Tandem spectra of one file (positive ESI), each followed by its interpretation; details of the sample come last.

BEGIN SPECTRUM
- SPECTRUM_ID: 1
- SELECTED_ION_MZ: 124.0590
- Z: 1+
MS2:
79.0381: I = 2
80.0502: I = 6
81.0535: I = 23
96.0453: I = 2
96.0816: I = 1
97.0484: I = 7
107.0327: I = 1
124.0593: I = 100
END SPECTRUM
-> Neutral losses: HCN to 97.0484, HNCO to 81.0535. Elutes at 280 s.

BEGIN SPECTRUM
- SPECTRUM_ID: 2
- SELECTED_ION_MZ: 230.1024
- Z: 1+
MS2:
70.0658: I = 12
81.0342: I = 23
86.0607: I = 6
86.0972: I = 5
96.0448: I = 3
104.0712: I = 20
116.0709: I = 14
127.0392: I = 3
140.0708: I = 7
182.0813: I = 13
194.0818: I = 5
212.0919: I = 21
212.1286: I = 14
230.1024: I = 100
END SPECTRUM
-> Tentative composition C10H16NO5+. A better scan would help confirm this. (p = 0.81). Elutes at 307 s.
Assigned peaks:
  m/z 230.1024 C10H16NO5+ (precursor)
  m/z 212.0919 C10H14NO4+ (H2O lost)
  m/z 194.0818 C10H12NO3+ (2 H2O lost)
  m/z 182.0813 C9H12NO3+ (CH4O2 lost)
  m/z 140.0708 C7H10NO2+ (C3H6O3 lost)
  m/z 127.0392 C6H7O3+ (C4H9NO2 lost)
  m/z 116.0709 C5H10NO2+ (C5H6O3 lost)
  m/z 104.0712 C4H10NO2+ (C6H6O3 lost)
  m/z 96.0448 C5H6NO+ (C5H10O4 lost)
  m/z 86.0972 C5H12N+ (C5H4O5 lost)
  m/z 86.0607 C4H8NO+ (C6H8O4 lost)
  m/z 81.0342 C5H5O+ (C5H11NO4 lost)
  m/z 70.0658 C4H8N+ (C6H8O5 lost)

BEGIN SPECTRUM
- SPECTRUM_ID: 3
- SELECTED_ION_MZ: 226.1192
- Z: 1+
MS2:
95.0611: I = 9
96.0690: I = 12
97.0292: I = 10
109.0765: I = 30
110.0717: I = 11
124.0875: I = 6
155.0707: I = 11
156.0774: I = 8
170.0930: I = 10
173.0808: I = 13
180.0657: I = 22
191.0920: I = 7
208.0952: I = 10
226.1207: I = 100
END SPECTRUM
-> Formula candidates: C10H16N3O3+ 0.94. Top candidate: [M+H]+ of C10H15N3O3. Assuming C10H16N3O3+: assigned ions: 180.0657 C9H10NO3+, 170.0930 C7H12N3O2+, 156.0774 C6H10N3O2+, 155.0707 C8H11O3+, 124.0875 C6H10N3+, 110.0717 C5H8N3+, 109.0765 C6H9N2+, 97.0292 C5H5O2+, 95.0611 C5H7N2+. The spectrum may be mixed. Elutes at 312 s.

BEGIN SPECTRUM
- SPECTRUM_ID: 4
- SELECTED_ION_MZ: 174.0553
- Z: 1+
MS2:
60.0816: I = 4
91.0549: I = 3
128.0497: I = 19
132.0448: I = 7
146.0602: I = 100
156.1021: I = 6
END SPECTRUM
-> Tentatively 2-quinolinecarboxylic acid, O=C(O)c1ccc2ccccc2n1 (C10H7NO2, [M+H]+). (p = 0.69). Elutes at 325 s.
Assigned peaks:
  m/z 146.0602 C9H8NO+ (CO lost)
  m/z 132.0448 C8H6NO+ (C2H2O lost)
  m/z 128.0497 C9H6N+ (CH2O2 lost)
Chance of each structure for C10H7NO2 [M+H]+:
  2-quinolinecarboxylic acid, O=C(O)c1ccc2ccccc2n1 69%
  other 31%

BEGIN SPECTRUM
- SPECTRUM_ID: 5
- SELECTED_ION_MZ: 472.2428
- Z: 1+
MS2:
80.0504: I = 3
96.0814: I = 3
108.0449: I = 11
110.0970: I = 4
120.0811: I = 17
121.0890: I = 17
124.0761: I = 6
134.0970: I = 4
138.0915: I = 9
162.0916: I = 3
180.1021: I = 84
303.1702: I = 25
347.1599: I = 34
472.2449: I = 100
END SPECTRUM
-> Low-mass fragments fit 134.0970 C9H12N+, 124.0761 C7H10NO+, 120.0811 C8H10N+, 108.0449 C6H6NO+. Possible markers: 120.0811 (phenylalanine immonium). Elutes at 328 s.

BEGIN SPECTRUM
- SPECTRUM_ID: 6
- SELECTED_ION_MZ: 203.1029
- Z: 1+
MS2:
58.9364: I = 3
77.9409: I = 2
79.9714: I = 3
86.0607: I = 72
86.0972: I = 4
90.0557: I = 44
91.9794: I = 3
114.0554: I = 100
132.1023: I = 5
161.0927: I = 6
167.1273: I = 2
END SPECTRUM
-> Tentatively 2-[[(2S)-2-acetamidopropanoyl]amino]propanoic acid, CC(=O)NC(C)C(=O)NC(C)C(=O)O or a related isomer (C8H14N2O4, [M+H]+). Likely class: Carboxylic acids and derivatives. (p = 0.51). Elutes at 342 s.
Assigned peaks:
  m/z 161.0927 C6H13N2O3+ (C2H2O lost)
  m/z 132.1023 C6H14NO2+ (C2HNO2 lost)
  m/z 114.0554 C5H8NO2+ (C3H7NO2 lost)
  m/z 90.0557 C3H8NO2+ (C5H7NO2 lost)
  m/z 86.0607 C4H8NO+ (C4H7NO3 lost)
Chance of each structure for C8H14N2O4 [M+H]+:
  2-[[(2S)-2-acetamidopropanoyl]amino]propanoic acid, CC(=O)NC(C)C(=O)NC(C)C(=O)O 51%
  other 49%

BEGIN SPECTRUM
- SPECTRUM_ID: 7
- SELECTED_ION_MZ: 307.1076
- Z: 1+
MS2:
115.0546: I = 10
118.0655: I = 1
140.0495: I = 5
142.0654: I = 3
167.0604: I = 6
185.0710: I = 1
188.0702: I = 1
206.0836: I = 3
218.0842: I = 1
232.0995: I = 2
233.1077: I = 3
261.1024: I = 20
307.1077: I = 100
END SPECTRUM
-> Likely formula C18H14N2O3 ([M+H]+, ion C18H15N2O3+). (p = 0.86). Elutes at 347 s.
Assigned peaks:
  m/z 307.1077 C18H15N2O3+ (precursor)
  m/z 261.1024 C17H13N2O+ (CH2O2 lost)
  m/z 233.1077 C16H13N2+ (C2H2O3 lost)
  m/z 206.0836 C14H10N2+•
  m/z 185.0710 C11H9N2O+ (C7H6O2 lost)
  m/z 167.0604 C11H7N2+ (C7H8O3 lost)
  m/z 142.0654 C10H8N+ (C8H7NO3 lost)
  m/z 140.0495 C10H6N+ (C8H9NO3 lost)
  m/z 118.0655 C8H8N+ (C10H7NO3 lost)
  m/z 115.0546 C9H7+ (C9H8N2O3 lost)

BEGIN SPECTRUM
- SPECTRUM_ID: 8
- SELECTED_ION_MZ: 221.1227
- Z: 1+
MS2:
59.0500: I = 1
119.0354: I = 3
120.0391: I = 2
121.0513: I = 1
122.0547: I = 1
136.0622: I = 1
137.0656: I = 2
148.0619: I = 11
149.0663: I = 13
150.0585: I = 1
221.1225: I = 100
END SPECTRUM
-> Composition C10H14N5O+; not identified further. The selected precursor is its M+1 isotope peak. Elutes at 355 s.

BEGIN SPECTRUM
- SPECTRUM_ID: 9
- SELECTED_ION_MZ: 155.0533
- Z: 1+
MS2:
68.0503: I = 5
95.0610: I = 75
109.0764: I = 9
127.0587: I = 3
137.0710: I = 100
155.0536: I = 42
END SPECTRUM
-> Tentative composition C7H8NO3+. The selected precursor is its M+1 isotope peak. The spectrum may be mixed. Elutes at 360 s.

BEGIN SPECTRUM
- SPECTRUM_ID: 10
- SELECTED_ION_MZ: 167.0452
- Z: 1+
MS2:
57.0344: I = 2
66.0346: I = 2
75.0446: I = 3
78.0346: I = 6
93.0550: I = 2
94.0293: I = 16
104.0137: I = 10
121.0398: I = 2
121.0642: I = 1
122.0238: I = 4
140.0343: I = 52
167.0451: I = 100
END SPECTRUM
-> [M+H]+ of C7H6N2O3, probably 6-carbamoylpyridine-2-carboxylic acid, NC(=O)c1cccc(C(=O)O)n1. Likely class: Pyridines and derivatives. (p = 0.71). Elutes at 370 s.
Assigned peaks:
  m/z 167.0451 C7H7N2O3+ (precursor)
  m/z 140.0343 C6H6NO3+ (HCN lost)
  m/z 122.0238 C6H4NO2+ (CH3NO lost)
  m/z 94.0293 C5H4NO+ (C2H3NO2 lost)
  m/z 78.0346 C5H4N+ (C2H3NO3 lost)
  m/z 57.0344 C3H5O+ (C4H2N2O2 lost)
Chance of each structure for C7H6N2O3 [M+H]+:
  6-carbamoylpyridine-2-carboxylic acid, NC(=O)c1cccc(C(=O)O)n1 71%
  other 29%

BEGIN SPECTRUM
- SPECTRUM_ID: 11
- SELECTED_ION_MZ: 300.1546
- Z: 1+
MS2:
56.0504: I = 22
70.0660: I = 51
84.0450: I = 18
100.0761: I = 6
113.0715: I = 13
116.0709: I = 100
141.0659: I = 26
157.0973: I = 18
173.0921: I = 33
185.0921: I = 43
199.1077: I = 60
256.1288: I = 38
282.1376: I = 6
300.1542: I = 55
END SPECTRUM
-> Likely formula C13H21N3O5 ([M+H]+, ion C13H22N3O5+). Likely class: Carboxylic acids and derivatives. (p = 0.86). Elutes at 370 s.
Assigned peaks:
  m/z 300.1542 C13H22N3O5+ (precursor)
  m/z 256.1288 C11H18N3O4+ (C2H4O lost)
  m/z 199.1077 C9H15N2O3+ (C4H7NO2 lost)
  m/z 185.0921 C8H13N2O3+ (C5H9NO2 lost)
  m/z 173.0921 C7H13N2O3+ (C6H9NO2 lost)
  m/z 157.0973 C7H13N2O2+ (C6H9NO3 lost)
  m/z 141.0659 C6H9N2O2+ (C7H13NO3 lost)
  m/z 116.0709 C5H10NO2+ (C8H12N2O3 lost)
  m/z 113.0715 C5H9N2O+ (C8H13NO4 lost)
  m/z 100.0761 C5H10NO+
  m/z 84.0450 C4H6NO+
  m/z 70.0660 C4H8N+
  m/z 56.0504 C3H6N+
Chance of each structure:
  Thr-Thr-Pro, CC(O)C(N)C(=O)NC(C(=O)N1CCCC1C(=O)O)C(C)O as [M+H-H2O]+ 15%
  CC=C(N)C(=O)NC(C(=O)N1CCCC1C(=O)O)C(C)O as [M+H]+ (in silico) 4%
  other 81%

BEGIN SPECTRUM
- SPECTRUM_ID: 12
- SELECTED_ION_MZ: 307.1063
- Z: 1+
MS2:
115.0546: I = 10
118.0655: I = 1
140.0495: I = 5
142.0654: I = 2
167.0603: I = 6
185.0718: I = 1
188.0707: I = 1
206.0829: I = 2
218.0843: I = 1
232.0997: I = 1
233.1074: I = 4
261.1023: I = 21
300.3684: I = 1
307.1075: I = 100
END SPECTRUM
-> Likely formula C18H14N2O3 ([M+H]+, ion C18H15N2O3+). (p = 0.86). Elutes at 374 s.
Assigned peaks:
  m/z 307.1075 C18H15N2O3+ (precursor)
  m/z 261.1023 C17H13N2O+ (CH2O2 lost)
  m/z 233.1074 C16H13N2+ (C2H2O3 lost)
  m/z 188.0707 C11H10NO2+ (C7H5NO lost)
  m/z 185.0718 C11H9N2O+ (C7H6O2 lost)
  m/z 167.0603 C11H7N2+ (C7H8O3 lost)
  m/z 142.0654 C10H8N+ (C8H7NO3 lost)
  m/z 140.0495 C10H6N+ (C8H9NO3 lost)
  m/z 118.0655 C8H8N+ (C10H7NO3 lost)
  m/z 115.0546 C9H7+ (C9H8N2O3 lost)

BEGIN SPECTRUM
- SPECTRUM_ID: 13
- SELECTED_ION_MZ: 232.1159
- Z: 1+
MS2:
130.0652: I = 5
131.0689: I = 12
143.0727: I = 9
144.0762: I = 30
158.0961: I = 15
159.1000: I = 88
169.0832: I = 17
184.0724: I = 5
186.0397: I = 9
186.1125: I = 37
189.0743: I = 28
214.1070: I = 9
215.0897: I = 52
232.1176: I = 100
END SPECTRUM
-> Composition C13H15N2O2+; not identified further. The selected precursor is its M+1 isotope peak. Elutes at 380 s.

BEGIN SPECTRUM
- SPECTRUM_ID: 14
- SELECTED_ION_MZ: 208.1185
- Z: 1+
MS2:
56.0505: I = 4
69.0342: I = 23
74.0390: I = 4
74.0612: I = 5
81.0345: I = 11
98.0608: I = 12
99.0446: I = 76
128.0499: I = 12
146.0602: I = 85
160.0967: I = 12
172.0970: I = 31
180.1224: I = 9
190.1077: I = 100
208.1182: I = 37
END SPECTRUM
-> Likely formula C8H17NO5 ([M+H]+, ion C8H18NO5+). (p = 0.88). Elutes at 392 s.
Assigned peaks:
  m/z 208.1182 C8H18NO5+ (precursor)
  m/z 190.1077 C8H16NO4+ (H2O lost)
  m/z 180.1224 C7H18NO4+ (CO lost)
  m/z 172.0970 C8H14NO3+ (2 H2O lost)
  m/z 160.0967 C7H14NO3+ (CH4O2 lost)
  m/z 99.0446 C5H7O2+ (C3H11NO3 lost)
  m/z 98.0608 C5H8NO+ (C3H10O4 lost)
  m/z 81.0345 C5H5O+ (C3H13NO4 lost)
  m/z 69.0342 C4H5O+ (C4H13NO4 lost)
  m/z 56.0505 C3H6N+ (C5H12O5 lost)

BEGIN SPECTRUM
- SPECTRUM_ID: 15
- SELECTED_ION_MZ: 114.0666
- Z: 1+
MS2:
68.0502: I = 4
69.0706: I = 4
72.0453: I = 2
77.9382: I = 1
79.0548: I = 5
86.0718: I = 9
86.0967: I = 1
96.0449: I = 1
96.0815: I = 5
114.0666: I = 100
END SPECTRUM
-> [M+H]+ of C4H7N3O, probably Creatinine, CN1CC(=O)NC1=N. Elutes at 395 s.

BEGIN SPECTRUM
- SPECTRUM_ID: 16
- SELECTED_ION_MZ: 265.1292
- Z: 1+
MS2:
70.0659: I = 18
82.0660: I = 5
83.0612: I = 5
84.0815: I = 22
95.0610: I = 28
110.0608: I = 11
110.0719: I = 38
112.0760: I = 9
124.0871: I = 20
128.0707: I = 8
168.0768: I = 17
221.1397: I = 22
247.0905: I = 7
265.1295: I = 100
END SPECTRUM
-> Tentative composition C12H17N4O3+. (p = 0.76). Elutes at 399 s.
Assigned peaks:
  m/z 265.1295 C12H17N4O3+ (precursor)
  m/z 168.0768 C7H10N3O2+ (C5H7NO lost)
  m/z 128.0707 C6H10NO2+ (C6H7N3O lost)
  m/z 124.0871 C6H10N3+ (C6H7NO3 lost)
  m/z 110.0719 C5H8N3+ (C7H9NO3 lost)
  m/z 110.0608 C6H8NO+ (C6H9N3O2 lost)
  m/z 95.0610 C5H7N2+ (C7H10N2O3 lost)
  m/z 84.0815 C5H10N+ (C7H7N3O3 lost)
  m/z 83.0612 C4H7N2+ (C8H10N2O3 lost)
  m/z 82.0660 C5H8N+ (C7H9N3O3 lost)
  m/z 70.0659 C4H8N+ (C8H9N3O3 lost)

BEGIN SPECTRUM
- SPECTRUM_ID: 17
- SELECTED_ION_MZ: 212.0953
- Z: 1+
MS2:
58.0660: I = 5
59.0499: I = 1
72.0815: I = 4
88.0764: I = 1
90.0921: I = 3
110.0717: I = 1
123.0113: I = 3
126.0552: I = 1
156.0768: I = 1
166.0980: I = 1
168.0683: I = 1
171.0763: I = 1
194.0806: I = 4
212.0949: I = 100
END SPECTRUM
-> Tentative composition C7H18NO4S+. Likely class: Organic sulfonic acids and derivatives. A better scan would help confirm this. (p = 0.81). Elutes at 402 s.
Assigned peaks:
  m/z 212.0949 C7H18NO4S+ (precursor)
  m/z 168.0683 C5H14NO3S+ (C2H4O lost)
  m/z 126.0552 C6H8NO2+ (CH10O2S lost)
  m/z 123.0113 C3H7O3S+ (C4H11NO lost)
  m/z 90.0921 C4H12NO+ (C3H6O3S lost)
  m/z 88.0764 C4H10NO+ (C3H8O3S lost)
  m/z 72.0815 C4H10N+ (C3H8O4S lost)
  m/z 59.0499 C3H7O+ (C4H11NO3S lost)
  m/z 58.0660 C3H8N+ (C4H10O4S lost)
Chance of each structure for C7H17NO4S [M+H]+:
  C[N+](C)(CCO)CCCS(=O)(=O)[O-] 16%
  other 84%

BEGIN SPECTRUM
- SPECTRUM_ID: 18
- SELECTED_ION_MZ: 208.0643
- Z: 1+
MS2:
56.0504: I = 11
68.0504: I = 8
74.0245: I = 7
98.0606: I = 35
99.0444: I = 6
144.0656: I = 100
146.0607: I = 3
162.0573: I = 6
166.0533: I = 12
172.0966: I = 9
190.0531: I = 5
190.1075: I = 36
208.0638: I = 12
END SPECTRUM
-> Tentatively N-Acetylmethionine sulfoxide, CC(=O)NC(CCS(C)=O)C(=O)O (C7H13NO4S, [M+H]+). Likely class: Carboxylic acids and derivatives. (p = 0.53). Elutes at 407 s.
Assigned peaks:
  m/z 208.0638 C7H14NO4S+ (precursor)
  m/z 190.0531 C7H12NO3S+ (H2O lost)
  m/z 166.0533 C5H12NO3S+ (C2H2O lost)
  m/z 144.0656 C6H10NO3+ (CH4OS lost)
  m/z 99.0444 C5H7O2+ (C2H7NO2S lost)
  m/z 98.0606 C5H8NO+ (C2H6O3S lost)
  m/z 74.0245 C2H4NO2+ (C5H10O2S lost)
  m/z 68.0504 C4H6N+ (C3H8O4S lost)
  m/z 56.0504 C3H6N+ (C4H8O4S lost)
Chance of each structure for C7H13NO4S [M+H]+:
  N-Acetylmethionine sulfoxide, CC(=O)NC(CCS(C)=O)C(=O)O 53%
  other 47%

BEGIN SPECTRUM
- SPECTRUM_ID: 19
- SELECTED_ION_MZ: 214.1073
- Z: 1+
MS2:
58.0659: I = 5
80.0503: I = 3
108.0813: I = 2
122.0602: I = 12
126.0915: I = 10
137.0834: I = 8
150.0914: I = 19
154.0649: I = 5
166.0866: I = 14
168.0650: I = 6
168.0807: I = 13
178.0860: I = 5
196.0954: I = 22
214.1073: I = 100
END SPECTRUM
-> Composition C10H16NO4+; not identified further. (p = 0.93). Elutes at 408 s.
Assigned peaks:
  m/z 214.1073 C10H16NO4+ (precursor)
  m/z 178.0860 C10H12NO2+ (2 H2O lost)
  m/z 168.0650 C8H10NO3+ (C2H6O lost)
  m/z 166.0866 C9H12NO2+ (CH4O2 lost)
  m/z 150.0914 C9H12NO+ (CH2O2 + H2O lost)
  m/z 137.0834 C8H11NO+•
  m/z 126.0915 C7H12NO+ (C3H4O3 lost)
  m/z 122.0602 C7H8NO+ (C3H8O3 lost)
  m/z 108.0813 C7H10N+ (C3H6O4 lost)
  m/z 80.0503 C5H6N+ (C5H10O4 lost)
  m/z 58.0659 C3H8N+ (C7H8O4 lost)

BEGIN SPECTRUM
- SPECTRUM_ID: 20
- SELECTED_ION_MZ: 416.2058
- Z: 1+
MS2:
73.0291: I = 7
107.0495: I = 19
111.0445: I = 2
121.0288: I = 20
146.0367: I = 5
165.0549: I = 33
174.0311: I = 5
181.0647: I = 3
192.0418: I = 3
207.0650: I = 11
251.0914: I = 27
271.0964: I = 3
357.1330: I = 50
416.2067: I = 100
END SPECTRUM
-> Tentative composition C23H30NO6+. (p = 0.55). Elutes at 412 s.
Assigned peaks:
  m/z 416.2067 C23H30NO6+ (precursor)
  m/z 357.1330 C20H21O6+ (C3H9N lost)
  m/z 271.0964 C16H15O4+ (C7H15NO2 lost)
  m/z 251.0914 C13H15O5+ (C10H15NO lost)
  m/z 207.0650 C11H11O4+
  m/z 181.0647 C13H9O+
  m/z 174.0311 C10H6O3+•
  m/z 165.0549 C9H9O3+
  m/z 121.0288 C7H5O2+
  m/z 111.0445 C6H7O2+
  m/z 107.0495 C7H7O+
  m/z 73.0291 C3H5O2+

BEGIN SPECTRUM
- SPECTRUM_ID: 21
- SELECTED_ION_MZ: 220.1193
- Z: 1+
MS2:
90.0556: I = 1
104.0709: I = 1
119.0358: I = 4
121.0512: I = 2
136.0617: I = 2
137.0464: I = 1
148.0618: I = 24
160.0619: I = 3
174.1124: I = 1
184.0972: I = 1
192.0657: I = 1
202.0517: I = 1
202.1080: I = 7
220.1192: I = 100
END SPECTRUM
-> Tentatively 3-ethyl-1-(7H-purin-6-yl)azetidin-3-ol, CCC1(O)CN(c2ncnc3nc[nH]c23)C1 or a related isomer (C10H13N5O, [M+H]+). Likely class: Imidazopyrimidines. (p = 0.51). Elutes at 423 s.
Assigned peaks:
  m/z 220.1192 C10H14N5O+ (precursor)
  m/z 160.0619 C7H6N5+ (C3H8O lost)
  m/z 148.0618 C6H6N5+ (C4H8O lost)
  m/z 136.0617 C5H6N5+ (C5H8O lost)
  m/z 121.0512 C5H5N4+ (C5H9NO lost)
  m/z 119.0358 C5H3N4+ (C5H11NO lost)
Chance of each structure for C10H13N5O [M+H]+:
  Zeatin, CC(=CCNc1nc[nH]c2ncnc1-2)CO 30%
  3-ethyl-1-(7H-purin-6-yl)azetidin-3-ol, CCC1(O)CN(c2ncnc3nc[nH]c23)C1 9%
  other 61%

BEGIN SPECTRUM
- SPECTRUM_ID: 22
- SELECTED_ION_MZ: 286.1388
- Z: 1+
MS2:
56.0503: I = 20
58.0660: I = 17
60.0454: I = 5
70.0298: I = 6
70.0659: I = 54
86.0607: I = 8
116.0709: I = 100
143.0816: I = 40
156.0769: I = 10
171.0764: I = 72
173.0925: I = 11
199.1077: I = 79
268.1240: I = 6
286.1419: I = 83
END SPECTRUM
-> Likely formula C12H19N3O5 ([M+H]+, ion C12H20N3O5+). (p = 0.85) The spectrum may be mixed. Elutes at 426 s.
Assigned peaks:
  m/z 286.1419 C12H20N3O5+ (precursor)
  m/z 199.1077 C9H15N2O3+ (C3H5NO2 lost)
  m/z 173.0925 C7H13N2O3+ (C5H7NO2 lost)
  m/z 171.0764 C7H11N2O3+ (C5H9NO2 lost)
  m/z 156.0769 C6H10N3O2+ (C6H10O3 lost)
  m/z 143.0816 C6H11N2O2+ (C6H9NO3 lost)
  m/z 116.0709 C5H10NO2+ (C7H10N2O3 lost)
  m/z 86.0607 C4H8NO+
  m/z 70.0659 C4H8N+
  m/z 70.0298 C3H4NO+
  m/z 60.0454 C2H6NO+
  m/z 58.0660 C3H8N+
  m/z 56.0503 C3H6N+
Chance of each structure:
  CC=C(NC(=O)C(N)CO)C(=O)N1CCCC1C(=O)O as [M+H]+ (in silico) 6%
  Ser-Thr-Pro, CC(O)C(NC(=O)C(N)CO)C(=O)N1CCCC1C(=O)O as [M+H-H2O]+ 6%
  other 88%

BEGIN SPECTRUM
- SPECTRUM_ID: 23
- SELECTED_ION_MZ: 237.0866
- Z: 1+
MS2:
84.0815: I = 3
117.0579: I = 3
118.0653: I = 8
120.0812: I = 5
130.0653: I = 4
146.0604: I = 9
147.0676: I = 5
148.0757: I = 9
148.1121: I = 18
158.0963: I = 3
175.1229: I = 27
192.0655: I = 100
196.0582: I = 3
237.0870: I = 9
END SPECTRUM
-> Tentative composition C11H13N2O4+. (p = 0.79). Elutes at 429 s.
Assigned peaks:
  m/z 237.0870 C11H13N2O4+ (precursor)
  m/z 192.0655 C10H10NO3+ (CH3NO lost)
  m/z 148.0757 C9H10NO+ (C2H3NO3 lost)
  m/z 146.0604 C9H8NO+ (C2H5NO3 lost)
  m/z 120.0812 C8H10N+ (C3H3NO4 lost)
  m/z 118.0653 C8H8N+ (C3H5NO4 lost)

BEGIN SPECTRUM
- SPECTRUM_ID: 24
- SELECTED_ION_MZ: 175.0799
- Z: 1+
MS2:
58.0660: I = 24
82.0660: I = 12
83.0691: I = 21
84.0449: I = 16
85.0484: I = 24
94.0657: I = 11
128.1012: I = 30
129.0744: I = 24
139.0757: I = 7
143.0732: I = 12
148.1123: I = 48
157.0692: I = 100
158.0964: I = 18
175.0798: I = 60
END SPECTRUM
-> Composition C7H12NO4+; not identified further. The selected precursor is its M+1 isotope peak. Elutes at 437 s.

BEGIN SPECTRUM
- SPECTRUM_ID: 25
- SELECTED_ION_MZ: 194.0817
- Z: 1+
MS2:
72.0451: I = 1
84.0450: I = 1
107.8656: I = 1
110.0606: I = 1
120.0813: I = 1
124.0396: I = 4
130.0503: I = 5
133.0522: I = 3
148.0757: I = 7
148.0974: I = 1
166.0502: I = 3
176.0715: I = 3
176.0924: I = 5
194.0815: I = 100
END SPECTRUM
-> Tentative composition C10H12NO3+. This spectrum alone may not be enough to confirm it. (p = 0.80). Elutes at 453 s.
Assigned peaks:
  m/z 194.0815 C10H12NO3+ (precursor)
  m/z 176.0715 C10H10NO2+ (H2O lost)
  m/z 166.0502 C8H8NO3+ (C2H4 lost)
  m/z 148.0757 C9H10NO+ (CH2O2 lost)
  m/z 133.0522 C8H7NO+•
  m/z 130.0503 C5H8NO3+ (C5H4 lost)
  m/z 124.0396 C6H6NO2+ (C4H6O lost)
  m/z 120.0813 C8H10N+ (C2H2O3 lost)
  m/z 110.0606 C6H8NO+ (C4H4O2 lost)
  m/z 84.0450 C4H6NO+ (C6H6O2 lost)
  m/z 72.0451 C3H6NO+ (C7H6O2 lost)

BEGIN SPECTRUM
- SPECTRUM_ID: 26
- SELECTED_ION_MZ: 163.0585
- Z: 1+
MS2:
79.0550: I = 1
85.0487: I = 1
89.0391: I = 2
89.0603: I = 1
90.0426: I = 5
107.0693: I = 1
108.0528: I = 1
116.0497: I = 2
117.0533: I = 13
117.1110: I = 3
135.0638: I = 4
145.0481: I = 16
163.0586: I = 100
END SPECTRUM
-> Composition C9H8NO2+; not identified further. The selected precursor is its M+1 isotope peak. Elutes at 464 s.

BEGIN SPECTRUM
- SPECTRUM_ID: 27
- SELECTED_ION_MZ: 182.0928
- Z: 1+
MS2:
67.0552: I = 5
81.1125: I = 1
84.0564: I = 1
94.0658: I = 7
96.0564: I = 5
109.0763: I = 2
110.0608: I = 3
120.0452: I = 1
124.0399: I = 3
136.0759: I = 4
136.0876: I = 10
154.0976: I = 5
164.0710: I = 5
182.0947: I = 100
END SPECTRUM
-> Neutral losses: CO to 154.0976, CH2O2 to 136.0876. Formula candidates: C8H12N3O2+ 0.84. Top candidate: [M+H]+ of C8H11N3O2. Assuming C8H12N3O2+: main product ions: 154.0976 C7H12N3O+, 136.0876 C7H10N3+, 124.0399 C6H6NO2+, 120.0452 C7H6NO+, 110.0608 C6H8NO+, 109.0763 C6H9N2+, 96.0564 C4H6N3+, 94.0658 C6H8N+, 84.0564 C3H6N3+, 67.0552 C5H7+. Elutes at 469 s.

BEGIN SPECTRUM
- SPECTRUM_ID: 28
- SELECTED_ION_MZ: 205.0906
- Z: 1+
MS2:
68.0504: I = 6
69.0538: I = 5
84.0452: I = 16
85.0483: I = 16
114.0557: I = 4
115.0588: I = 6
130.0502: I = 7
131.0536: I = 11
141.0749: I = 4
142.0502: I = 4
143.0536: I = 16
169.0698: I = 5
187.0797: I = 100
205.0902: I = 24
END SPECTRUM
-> Composition C8H14NO5+; not identified further. The selected precursor is its M+1 isotope peak. Elutes at 471 s.

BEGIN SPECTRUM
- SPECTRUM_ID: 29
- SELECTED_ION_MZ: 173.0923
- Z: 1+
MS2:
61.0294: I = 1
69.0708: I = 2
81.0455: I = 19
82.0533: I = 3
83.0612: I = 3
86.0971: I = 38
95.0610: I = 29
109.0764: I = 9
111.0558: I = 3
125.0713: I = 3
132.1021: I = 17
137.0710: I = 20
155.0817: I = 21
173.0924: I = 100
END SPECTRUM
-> Tentatively 4-(1H-imidazol-5-yl)butane-1,2,3-triol, OCC(O)C(O)Cc1cnc[nH]1 (C7H12N2O3, [M+H]+). (p = 0.60). Elutes at 471 s.
Assigned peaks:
  m/z 173.0924 C7H13N2O3+ (precursor)
  m/z 155.0817 C7H11N2O2+ (H2O lost)
  m/z 137.0710 C7H9N2O+ (2 H2O lost)
  m/z 125.0713 C6H9N2O+ (CH4O2 lost)
  m/z 111.0558 C5H7N2O+ (C2H6O2 lost)
  m/z 109.0764 C6H9N2+ (CH2O2 + H2O lost)
  m/z 95.0610 C5H7N2+ (C2H6O3 lost)
  m/z 86.0971 C5H12N+ (C2HNO3 lost)
  m/z 83.0612 C4H7N2+ (C3H6O3 lost)
  m/z 81.0455 C4H5N2+ (C3H8O3 lost)
  m/z 69.0708 C5H9+ (C2H4N2O3 lost)
Chance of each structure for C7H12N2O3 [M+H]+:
  4-(1H-imidazol-5-yl)butane-1,2,3-triol, OCC(O)C(O)Cc1cnc[nH]1 60%
  other 40%

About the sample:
Organism or sample type: Homo sapiens
Instrument: Thermo Q Exactive HF hybrid Orbitrap
Material: feces
Clinical group: not peanut allergic (tolerant)
Sample: allergic infant: Tolerant 8 yrs; chromatography: HILIC; SeQuant ZIC-pHILIC (150 x 2.1 mm,5um)
Dataset: Stool global metabolite levels in peanut allergy (Part 2)
Repository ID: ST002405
